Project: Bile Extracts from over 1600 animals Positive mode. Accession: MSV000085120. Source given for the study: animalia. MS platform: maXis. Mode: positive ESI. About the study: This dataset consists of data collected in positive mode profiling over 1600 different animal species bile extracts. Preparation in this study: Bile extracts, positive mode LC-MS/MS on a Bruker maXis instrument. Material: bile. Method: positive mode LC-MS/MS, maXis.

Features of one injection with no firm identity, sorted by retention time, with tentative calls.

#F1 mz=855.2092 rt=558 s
855.2069, 100 "precursor"; 514.8846, 1; 489.2717, 1; 446.9031, 1; 430.0866, 1; 378.9226, 1; 374.0870, 1; 372.1060, 1; 371.1116, 1; 371.0918, 1; 361.0119, 1; 360.0316, 1; 359.0242, 1; 358.0671, 1; 357.0685, 1; 356.0705, 3; 355.0713, 2; 336.9336, 1; 310.9292, 1; 300.0636, 1; 299.0594, 2; 285.0085, 1; 226.9509, 2; 223.0630, 1; 200.9488, 1; 174.9532, 1; 167.0488, 1 "C12H7O+"; 158.9613, 1
Assignment: Tentative composition C42H40NaO18+. This scan alone may not settle the call. (p = 0.74)

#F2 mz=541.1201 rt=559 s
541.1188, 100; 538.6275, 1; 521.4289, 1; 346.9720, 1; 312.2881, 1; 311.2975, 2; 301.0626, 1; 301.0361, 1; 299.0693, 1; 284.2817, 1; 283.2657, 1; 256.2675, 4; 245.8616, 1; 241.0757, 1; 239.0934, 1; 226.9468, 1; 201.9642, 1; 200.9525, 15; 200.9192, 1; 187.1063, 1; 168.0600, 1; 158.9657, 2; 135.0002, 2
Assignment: Likely siloxane background ion. This scan alone may not settle the call. (p = 0.93)

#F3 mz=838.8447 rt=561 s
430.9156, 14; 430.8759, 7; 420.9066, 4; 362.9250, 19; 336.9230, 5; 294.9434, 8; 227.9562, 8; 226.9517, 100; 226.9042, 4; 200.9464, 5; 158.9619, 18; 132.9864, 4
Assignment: Reads as salt cluster ion (C12H8O20F6Na11+). (p = 0.89)

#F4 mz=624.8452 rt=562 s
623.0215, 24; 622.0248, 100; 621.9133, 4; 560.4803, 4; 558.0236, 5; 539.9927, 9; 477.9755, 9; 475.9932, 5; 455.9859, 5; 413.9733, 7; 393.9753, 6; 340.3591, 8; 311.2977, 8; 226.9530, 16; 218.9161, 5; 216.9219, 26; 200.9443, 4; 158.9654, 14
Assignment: Likely inorganic or metal-containing ion. This scan alone may not settle the call. (p = 0.78)

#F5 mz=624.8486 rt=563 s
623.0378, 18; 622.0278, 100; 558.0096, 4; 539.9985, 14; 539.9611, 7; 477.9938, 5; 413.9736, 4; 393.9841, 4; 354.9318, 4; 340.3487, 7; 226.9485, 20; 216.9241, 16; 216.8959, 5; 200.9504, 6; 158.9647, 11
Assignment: Likely inorganic or metal-containing ion. This scan alone may not settle the call. (p = 0.78)

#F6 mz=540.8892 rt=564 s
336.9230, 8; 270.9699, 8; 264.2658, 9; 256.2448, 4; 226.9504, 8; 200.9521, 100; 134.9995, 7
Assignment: Likely inorganic or metal-containing ion. (p = 0.80)

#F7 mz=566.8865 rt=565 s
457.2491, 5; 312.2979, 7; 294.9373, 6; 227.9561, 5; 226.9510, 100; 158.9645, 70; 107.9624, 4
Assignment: Likely inorganic or metal-containing ion. (p = 0.80)

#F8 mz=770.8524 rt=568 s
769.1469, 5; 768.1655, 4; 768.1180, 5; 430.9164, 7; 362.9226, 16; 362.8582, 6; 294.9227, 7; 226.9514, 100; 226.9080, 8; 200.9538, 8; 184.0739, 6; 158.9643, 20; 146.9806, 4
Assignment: Reads as salt cluster ion (C11H7O18F6Na10+). This scan alone may not settle the call. (p = 0.88)

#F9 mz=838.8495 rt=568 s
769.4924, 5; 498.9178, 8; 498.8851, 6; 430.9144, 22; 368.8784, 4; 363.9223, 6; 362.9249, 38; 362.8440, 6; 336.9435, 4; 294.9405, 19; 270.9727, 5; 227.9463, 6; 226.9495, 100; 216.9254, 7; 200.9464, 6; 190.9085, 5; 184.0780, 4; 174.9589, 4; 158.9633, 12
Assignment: Reads as salt cluster ion (C12H8O20F6Na11+). (p = 0.89)

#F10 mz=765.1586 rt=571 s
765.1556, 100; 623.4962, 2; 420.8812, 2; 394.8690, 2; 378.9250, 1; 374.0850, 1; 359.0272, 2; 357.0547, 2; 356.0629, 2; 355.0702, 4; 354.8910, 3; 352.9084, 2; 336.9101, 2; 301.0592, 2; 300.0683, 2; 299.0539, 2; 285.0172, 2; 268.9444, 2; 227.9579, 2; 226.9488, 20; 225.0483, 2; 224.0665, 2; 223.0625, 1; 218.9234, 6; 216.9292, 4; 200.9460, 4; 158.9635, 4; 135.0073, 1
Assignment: Likely siloxane background ion. This scan alone may not settle the call. (p = 0.93)

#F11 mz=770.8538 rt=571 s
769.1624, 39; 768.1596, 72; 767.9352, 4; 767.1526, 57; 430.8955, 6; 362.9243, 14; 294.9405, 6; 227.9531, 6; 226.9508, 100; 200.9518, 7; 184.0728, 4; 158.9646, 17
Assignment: Reads as salt cluster ion (C11H7O18F6Na10+). This scan alone may not settle the call. (p = 0.88)

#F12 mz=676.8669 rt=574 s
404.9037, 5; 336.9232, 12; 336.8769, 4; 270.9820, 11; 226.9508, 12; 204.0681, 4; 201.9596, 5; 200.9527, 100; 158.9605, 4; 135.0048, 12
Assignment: Likely inorganic or metal-containing ion. (p = 0.80)

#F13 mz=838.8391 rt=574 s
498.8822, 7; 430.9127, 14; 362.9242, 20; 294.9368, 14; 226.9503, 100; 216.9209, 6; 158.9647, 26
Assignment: Reads as salt cluster ion (C12H8O20F6Na11+). (p = 0.89)

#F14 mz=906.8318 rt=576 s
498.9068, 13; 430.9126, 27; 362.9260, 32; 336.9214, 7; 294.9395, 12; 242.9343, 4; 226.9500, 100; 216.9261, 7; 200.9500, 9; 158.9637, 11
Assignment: Reads as salt cluster ion (C13H13O26Na14+). This scan alone may not settle the call. (p = 0.88)

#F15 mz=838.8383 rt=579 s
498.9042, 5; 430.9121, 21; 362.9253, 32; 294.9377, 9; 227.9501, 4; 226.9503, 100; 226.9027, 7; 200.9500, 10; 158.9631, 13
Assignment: Reads as salt cluster ion (C12H8O20F6Na11+). (p = 0.89)
